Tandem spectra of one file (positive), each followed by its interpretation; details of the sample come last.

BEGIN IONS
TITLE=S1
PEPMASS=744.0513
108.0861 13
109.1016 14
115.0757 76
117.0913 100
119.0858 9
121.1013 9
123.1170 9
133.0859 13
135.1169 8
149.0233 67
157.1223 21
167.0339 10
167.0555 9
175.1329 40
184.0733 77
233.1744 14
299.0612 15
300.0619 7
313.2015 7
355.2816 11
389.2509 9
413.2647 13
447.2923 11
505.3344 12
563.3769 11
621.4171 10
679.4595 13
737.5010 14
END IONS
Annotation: Reads as siloxane background ion. This scan alone may not settle the call. It comes off at 60.9 min.

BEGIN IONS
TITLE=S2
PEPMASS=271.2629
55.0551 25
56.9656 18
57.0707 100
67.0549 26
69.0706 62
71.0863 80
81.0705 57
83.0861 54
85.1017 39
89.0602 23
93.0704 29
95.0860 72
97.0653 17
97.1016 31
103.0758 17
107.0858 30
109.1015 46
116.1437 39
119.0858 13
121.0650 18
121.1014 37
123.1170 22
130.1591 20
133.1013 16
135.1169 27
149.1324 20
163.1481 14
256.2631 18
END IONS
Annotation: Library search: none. No confident formula. By mass alone: 103.0758 C5H11O2+, 97.1016 C7H13+, 89.0602 C4H9O2+, 85.1017 C6H13+, 83.0861 C6H11+, 71.0863 C5H11+, 69.0706 C5H9+, 67.0549 C5H7+, 57.0707 C4H9+, 55.0551 C4H7+. Often a marker: 89.0602 (polyethylene glycol unit); isomers are possible. It comes off at 60.9 min.

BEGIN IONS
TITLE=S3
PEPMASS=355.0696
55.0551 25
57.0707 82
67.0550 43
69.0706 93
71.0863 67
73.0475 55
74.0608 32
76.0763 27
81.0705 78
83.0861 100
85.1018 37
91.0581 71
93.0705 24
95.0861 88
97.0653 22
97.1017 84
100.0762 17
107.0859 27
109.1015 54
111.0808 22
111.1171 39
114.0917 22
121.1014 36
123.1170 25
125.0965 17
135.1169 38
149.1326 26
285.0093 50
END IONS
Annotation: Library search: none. No confident formula. By mass alone: 149.1326 C11H17+, 135.1169 C10H15+, 125.0965 C8H13O+, 123.1170 C9H15+, 121.1014 C9H13+, 114.0917 C6H12NO+, 111.1171 C8H15+, 111.0808 C7H11O+, 109.1015 C8H13+, 107.0859 C8H11+, 100.0762 C5H10NO+, 97.1017 C7H13+, 97.0653 C6H9O+, 95.0861 C7H11+, 93.0705 C7H9+, 85.1018 C6H13+, 83.0861 C6H11+, 81.0705 C6H9+, 76.0763 C3H10NO+, 74.0608 C3H8NO+, 71.0863 C5H11+, 69.0706 C5H9+, 67.0550 C5H7+, 57.0707 C4H9+. It comes off at 60.9 min.

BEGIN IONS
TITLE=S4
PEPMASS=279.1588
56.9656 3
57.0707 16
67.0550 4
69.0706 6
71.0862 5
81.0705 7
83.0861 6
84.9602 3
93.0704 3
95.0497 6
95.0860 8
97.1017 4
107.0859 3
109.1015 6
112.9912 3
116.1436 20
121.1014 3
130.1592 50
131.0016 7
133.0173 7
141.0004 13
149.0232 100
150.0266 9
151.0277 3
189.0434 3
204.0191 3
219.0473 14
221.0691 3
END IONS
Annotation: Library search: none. No confident formula. By mass alone: 130.1592 C8H20N+, 116.1436 C7H18N+, 109.1015 C8H13+, 95.0860 C7H11+, 95.0497 C6H7O+, 83.0861 C6H11+, 81.0705 C6H9+, 69.0706 C5H9+, 57.0707 C4H9+. It comes off at 60.9 min.

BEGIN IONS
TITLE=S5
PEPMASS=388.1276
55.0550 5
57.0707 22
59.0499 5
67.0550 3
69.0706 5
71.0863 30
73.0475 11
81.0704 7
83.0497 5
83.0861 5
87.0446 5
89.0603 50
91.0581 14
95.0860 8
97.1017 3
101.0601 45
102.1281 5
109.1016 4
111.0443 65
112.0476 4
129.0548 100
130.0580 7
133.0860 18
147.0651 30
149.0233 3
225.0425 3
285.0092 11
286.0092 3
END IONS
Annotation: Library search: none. No confident formula. By mass alone: 129.0548 C6H9O3+, 111.0443 C6H7O2+, 101.0601 C5H9O2+, 95.0860 C7H11+, 89.0603 C4H9O2+, 83.0497 C5H7O+, 81.0704 C6H9+, 71.0863 C5H11+, 59.0499 C3H7O+, 57.0707 C4H9+, 55.0550 C4H7+. Often a marker: 89.0603 (polyethylene glycol unit); isomers are possible. It comes off at 60.9 min.

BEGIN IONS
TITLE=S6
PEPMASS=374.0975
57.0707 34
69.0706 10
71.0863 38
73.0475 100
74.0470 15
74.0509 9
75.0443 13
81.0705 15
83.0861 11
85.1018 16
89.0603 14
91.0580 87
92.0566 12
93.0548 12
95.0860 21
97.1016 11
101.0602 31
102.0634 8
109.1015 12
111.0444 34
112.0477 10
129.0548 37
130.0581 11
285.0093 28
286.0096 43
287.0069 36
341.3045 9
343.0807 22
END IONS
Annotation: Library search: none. No confident formula. By mass alone: 129.0548 C6H9O3+, 111.0444 C6H7O2+, 109.1015 C8H13+, 101.0602 C5H9O2+, 97.1016 C7H13+, 95.0860 C7H11+, 93.0548 C3H9O3+, 89.0603 C4H9O2+, 85.1018 C6H13+, 83.0861 C6H11+, 81.0705 C6H9+, 75.0443 C3H7O2+, 71.0863 C5H11+, 69.0706 C5H9+, 57.0707 C4H9+. It comes off at 60.9 min.

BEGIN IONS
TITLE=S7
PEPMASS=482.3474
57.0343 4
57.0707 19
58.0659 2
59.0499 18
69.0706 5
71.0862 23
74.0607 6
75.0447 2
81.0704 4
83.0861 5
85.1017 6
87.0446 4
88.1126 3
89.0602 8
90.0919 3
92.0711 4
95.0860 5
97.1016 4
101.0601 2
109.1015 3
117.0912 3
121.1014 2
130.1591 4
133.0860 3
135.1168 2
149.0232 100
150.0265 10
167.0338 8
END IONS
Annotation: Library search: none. No confident formula. By mass alone: 89.0602 C4H9O2+, 85.1017 C6H13+, 74.0607 C3H8NO+, 71.0862 C5H11+, 59.0499 C3H7O+, 57.0707 C4H9+. It comes off at 60.9 min.

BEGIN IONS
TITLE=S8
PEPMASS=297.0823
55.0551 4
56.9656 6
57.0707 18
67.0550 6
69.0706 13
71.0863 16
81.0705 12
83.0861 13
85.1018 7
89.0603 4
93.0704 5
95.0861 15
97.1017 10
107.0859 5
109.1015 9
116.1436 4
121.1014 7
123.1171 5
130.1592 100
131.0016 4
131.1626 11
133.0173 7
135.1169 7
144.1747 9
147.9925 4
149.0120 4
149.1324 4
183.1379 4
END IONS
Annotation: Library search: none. No confident formula. By mass alone: 95.0861 C7H11+, 93.0704 C7H9+, 85.1018 C6H13+, 83.0861 C6H11+, 81.0705 C6H9+, 71.0863 C5H11+, 69.0706 C5H9+, 67.0550 C5H7+, 57.0707 C4H9+. It comes off at 60.9 min.

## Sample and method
Organism: Theonella swinhoei
Mass spectrometer: Q Exactive
Preparation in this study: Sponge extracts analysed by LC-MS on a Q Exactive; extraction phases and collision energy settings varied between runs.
Title: Theonella swinhoei (white chemotype)
